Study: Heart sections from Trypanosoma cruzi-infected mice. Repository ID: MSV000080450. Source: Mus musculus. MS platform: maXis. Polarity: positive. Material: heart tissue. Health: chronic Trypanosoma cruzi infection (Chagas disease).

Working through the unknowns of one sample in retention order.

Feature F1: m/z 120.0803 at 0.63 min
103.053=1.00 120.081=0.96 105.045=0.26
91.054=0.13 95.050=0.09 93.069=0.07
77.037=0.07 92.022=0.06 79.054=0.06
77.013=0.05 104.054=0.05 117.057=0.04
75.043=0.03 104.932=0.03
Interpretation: The ion is C8H10N+. This scan alone may not settle the call.

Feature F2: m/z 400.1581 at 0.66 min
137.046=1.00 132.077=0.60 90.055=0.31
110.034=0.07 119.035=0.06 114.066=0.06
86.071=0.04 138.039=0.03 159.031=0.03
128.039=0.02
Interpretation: Fragments with one fitting formula: 110.034 C4H4N3O+, 90.055 C3H8NO2+. No confident formula. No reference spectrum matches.

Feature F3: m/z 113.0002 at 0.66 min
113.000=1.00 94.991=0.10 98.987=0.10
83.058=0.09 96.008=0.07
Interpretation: The ion is CH6O4P+. This scan alone may not settle the call.

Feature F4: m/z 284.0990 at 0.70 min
152.056=1.00[C5H6N5O+ loss of C5H8O4] 84.044=0.59[C4H6NO+] 135.030=0.50[C5H3N4O+ loss of C5H11NO4]
153.040=0.43 110.035=0.34[C4H4N3O+ loss of C6H10N2O4] 130.049=0.31[C5H8NO3+ loss of C5H6N4O2]
188.923=0.31 148.062=0.15[C6H6N5+ loss of C4H8O5] 137.043=0.13
163.988=0.12 185.900=0.12 85.047=0.11
95.086=0.10[C7H11+ loss of C3H3N5O5] 137.022=0.10
Interpretation: Tentatively Guanosine, Nc1nc2c(ncn2C2OC(CO)C(O)C2O)c(=O)[nH]1 or a related isomer (C10H13N5O5, [M+H]+).

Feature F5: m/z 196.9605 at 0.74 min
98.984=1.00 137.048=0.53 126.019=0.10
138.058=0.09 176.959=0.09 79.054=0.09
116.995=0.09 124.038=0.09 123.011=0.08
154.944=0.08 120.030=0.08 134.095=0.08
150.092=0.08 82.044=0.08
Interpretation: Reads as inorganic or metal-containing ion. This scan alone may not settle the call.

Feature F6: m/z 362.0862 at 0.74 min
137.046=1.00[C5H5N4O+] 136.063=0.84 84.045=0.38[C4H6NO+]
119.035=0.31[C5H3N4+] 97.028=0.25[C5H5O2+] 199.991=0.17
90.057=0.16 132.077=0.15[C4H10N3O2+] 217.062=0.15
106.000=0.13 92.028=0.12 112.037=0.12
127.028=0.12 206.943=0.12[C3N2O7P+ loss of C8H17N3]
Interpretation: C11H17N5O7P+; most likely C11H16N5O7P as [M+H]+. No structure assigned.
Possible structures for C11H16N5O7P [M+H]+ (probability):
- 0.22 COP(=O)(O)OCC1OC(n2cnc3c(N)ncnc32)C(O)C1O
- 0.07 2'-O-methyladenosine 5'-monophosphate, COC1C(O)C(COP(=O)(O)O)OC1n1cnc2c(N)ncnc21
- 0.07 COC1C(COP(=O)(O)O)OC(n2cnc3c(N)ncnc32)C1O
- 0.05 COC1C(O)C(OCP(=O)(O)O)OC1n1cnc2c(N)ncnc21
- 0.59 not listed

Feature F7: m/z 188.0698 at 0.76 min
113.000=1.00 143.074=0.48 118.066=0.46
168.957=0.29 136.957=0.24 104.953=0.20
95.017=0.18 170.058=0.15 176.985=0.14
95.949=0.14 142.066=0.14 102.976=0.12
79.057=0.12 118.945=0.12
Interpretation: The ion is C11H10NO2+. This scan alone may not settle the call. Some main peaks are unassigned, so the spectrum may be mixed.

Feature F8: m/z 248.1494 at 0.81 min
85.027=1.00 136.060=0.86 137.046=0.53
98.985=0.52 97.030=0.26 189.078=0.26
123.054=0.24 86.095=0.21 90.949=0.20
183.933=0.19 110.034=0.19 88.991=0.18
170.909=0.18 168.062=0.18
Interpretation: Ion formula probably C11H22NO5+. This scan alone may not settle the call. Some main peaks are unassigned, so the spectrum may be mixed.

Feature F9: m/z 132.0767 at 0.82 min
132.077=1.00[C4H10N3O2+ precursor] 90.055=0.59[C3H8NO2+ loss of CH2N2] 86.095=0.19
114.064=0.15 87.056=0.09 115.050=0.07[C4H7N2O2+ loss of NH3]
97.064=0.05 87.082=0.04 80.993=0.04
95.051=0.04 88.038=0.04 117.062=0.04
86.068=0.03 91.054=0.03
Interpretation: [M+H]+ of C4H9N3O2, probably Creatine, CN(CC(=O)O)C(=N)N. Class: Carboxylic acids and derivatives. This scan alone may not settle the call.
Possible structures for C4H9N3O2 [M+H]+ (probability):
- 0.79 Creatine, CN(CC(=O)O)C(=N)N
- 0.03 2-carbamimidamidopropanoic acid, CC(NC(=N)N)C(=O)O
- 0.18 not listed

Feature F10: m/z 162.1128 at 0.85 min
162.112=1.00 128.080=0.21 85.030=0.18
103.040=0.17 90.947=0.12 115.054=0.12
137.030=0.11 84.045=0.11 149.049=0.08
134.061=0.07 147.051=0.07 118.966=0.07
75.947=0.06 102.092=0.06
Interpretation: Ion formula probably C7H16NO3+.

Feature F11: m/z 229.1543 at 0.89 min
229.155=1.00[C11H21N2O3+ precursor] 142.086=0.66[C7H12NO2+ loss of C4H9NO] 96.080=0.17
114.092=0.09[C6H12NO+ loss of C5H9NO2] 196.108=0.05 84.043=0.05
124.080=0.04 190.967=0.04 143.086=0.04
116.068=0.04 154.948=0.04 114.054=0.04
150.101=0.04 188.931=0.04
Interpretation: C11H21N2O3+; most likely C11H20N2O3 as [M+H]+. No structure assigned. This scan alone may not settle the call.

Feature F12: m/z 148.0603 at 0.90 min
84.044=1.00[C4H6NO+ loss of CH2O2 + H2O] 130.049=0.28 102.050=0.12
99.000=0.08 104.061=0.08 107.073=0.08
90.095=0.06 91.052=0.06 84.071=0.06
85.115=0.05
Interpretation: [M+H]+ of C5H9NO4, probably glutamic acid, NC(CCC(=O)O)C(=O)O. This scan alone may not settle the call.
Possible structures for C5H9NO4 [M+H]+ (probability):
- 0.74 glutamic acid, NC(CCC(=O)O)C(=O)O
- 0.04 4-amino-4-(dioxiran-3-yl)butanoic acid, NC(CCC(=O)O)C1OO1
- 0.22 not listed

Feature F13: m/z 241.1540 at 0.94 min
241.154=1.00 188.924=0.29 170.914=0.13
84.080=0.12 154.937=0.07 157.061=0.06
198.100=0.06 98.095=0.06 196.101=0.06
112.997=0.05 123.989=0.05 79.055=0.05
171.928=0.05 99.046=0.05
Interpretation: Ion formula probably C12H21N2O3+. This scan alone may not settle the call.

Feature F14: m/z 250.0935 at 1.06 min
136.061=1.00[C5H6N5+ loss of C5H6O3] 119.035=0.16[C5H3N4+ loss of C5H9NO3] 137.049=0.10
250.095=0.07[C10H12N5O3+ precursor] 81.032=0.06 136.935=0.05
94.023=0.05 156.988=0.05 85.032=0.04
148.051=0.04 106.066=0.04 174.092=0.03
200.993=0.03 208.980=0.03
Interpretation: C10H12N5O3+; most likely C10H11N5O3 as [M+H]+. No structure assigned. This scan alone may not settle the call.

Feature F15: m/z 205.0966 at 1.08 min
118.066=1.00[C8H8N+ loss of C3H5NO2] 85.028=0.79[C4H5O2+ loss of C7H8N2] 146.059=0.69[C9H8NO+ loss of C2H5NO]
143.073=0.50[C10H9N+•] 130.064=0.44[C9H8N+ loss of C2H5NO2] 115.055=0.33[C9H7+ loss of C2H6N2O2]
132.079=0.30 142.064=0.25 188.067=0.23
159.089=0.18 144.078=0.17 112.999=0.15
82.064=0.14 79.052=0.13
Interpretation: Tentatively Tryptophan, NC(Cc1c[nH]c2ccccc12)C(=O)O (C11H12N2O2, [M+H]+).
Possible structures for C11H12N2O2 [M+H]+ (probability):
- 0.56 Tryptophan, NC(Cc1c[nH]c2ccccc12)C(=O)O
- 0.44 not listed
